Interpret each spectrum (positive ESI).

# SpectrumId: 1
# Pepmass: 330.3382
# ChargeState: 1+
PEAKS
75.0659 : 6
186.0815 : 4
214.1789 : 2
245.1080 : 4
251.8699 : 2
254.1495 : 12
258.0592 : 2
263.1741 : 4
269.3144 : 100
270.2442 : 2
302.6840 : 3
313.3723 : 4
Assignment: Composition C20H44NO2+; not identified further. Much of the strong signal is not assigned to this ion. tR 14.0 min.

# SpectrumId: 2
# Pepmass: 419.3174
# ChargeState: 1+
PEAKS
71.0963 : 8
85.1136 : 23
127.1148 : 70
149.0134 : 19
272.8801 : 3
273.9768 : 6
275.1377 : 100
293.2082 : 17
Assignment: Composition C26H43O4+; not identified further. This scan alone may not settle the call. Much of the strong signal is not assigned to this ion. tR 14.1 min.

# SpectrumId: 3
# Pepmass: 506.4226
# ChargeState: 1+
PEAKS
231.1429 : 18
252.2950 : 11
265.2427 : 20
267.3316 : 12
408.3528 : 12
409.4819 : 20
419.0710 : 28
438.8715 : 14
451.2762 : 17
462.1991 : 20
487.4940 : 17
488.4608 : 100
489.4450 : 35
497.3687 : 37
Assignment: Ion formula probably C31H56NO4+. Much of the strong signal is not assigned to this ion. tR 14.1 min.

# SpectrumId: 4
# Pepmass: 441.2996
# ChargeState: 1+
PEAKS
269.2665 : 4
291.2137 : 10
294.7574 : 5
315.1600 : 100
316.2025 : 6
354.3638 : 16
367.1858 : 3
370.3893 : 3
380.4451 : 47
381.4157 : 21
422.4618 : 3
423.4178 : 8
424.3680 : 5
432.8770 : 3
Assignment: Composition C26H42NaO4+; not identified further. This ion alone may not settle the call. Much of the strong signal is not assigned to this ion. tR 14.1 min.

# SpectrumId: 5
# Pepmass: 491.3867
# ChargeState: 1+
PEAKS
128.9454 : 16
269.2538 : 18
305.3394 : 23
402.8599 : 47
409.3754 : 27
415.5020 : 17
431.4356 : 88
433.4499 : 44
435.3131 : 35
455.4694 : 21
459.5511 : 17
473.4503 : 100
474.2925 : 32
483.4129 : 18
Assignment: Ion formula probably C29H51N2O4+. This scan alone may not settle the call. Much of the strong signal is not assigned to this ion. tR 14.2 min.

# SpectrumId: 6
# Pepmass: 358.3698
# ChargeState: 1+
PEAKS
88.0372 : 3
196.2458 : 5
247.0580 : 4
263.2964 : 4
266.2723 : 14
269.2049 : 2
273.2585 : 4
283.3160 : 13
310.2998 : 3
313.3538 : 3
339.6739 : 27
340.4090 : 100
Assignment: Ion formula probably C22H48NO2+. Much of the strong signal is not assigned to this ion. tR 14.2 min.

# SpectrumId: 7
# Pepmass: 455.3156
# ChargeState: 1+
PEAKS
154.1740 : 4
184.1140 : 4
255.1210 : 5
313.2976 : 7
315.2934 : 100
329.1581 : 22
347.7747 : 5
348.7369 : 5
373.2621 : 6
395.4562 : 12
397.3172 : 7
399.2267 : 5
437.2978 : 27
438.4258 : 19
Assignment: Ion formula probably C27H44NaO4+. This ion alone may not settle the call. Much of the strong signal is not assigned to this ion. tR 14.2 min.

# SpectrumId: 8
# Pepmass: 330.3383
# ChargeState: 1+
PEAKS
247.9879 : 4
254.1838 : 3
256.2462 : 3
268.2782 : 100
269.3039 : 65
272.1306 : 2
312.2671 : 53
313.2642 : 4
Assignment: Ion formula probably C20H44NO2+. Much of the strong signal is not assigned to this ion. tR 14.2 min.

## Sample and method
Organism: Homo sapiens
Acquired on: LTQ Orbitrap Velos
Preparation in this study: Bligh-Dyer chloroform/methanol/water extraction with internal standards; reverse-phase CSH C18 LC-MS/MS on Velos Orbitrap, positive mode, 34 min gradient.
Strain: HEK293T
Treatment: viral protein N plasmid
Material: cells
Time: 48 h
Data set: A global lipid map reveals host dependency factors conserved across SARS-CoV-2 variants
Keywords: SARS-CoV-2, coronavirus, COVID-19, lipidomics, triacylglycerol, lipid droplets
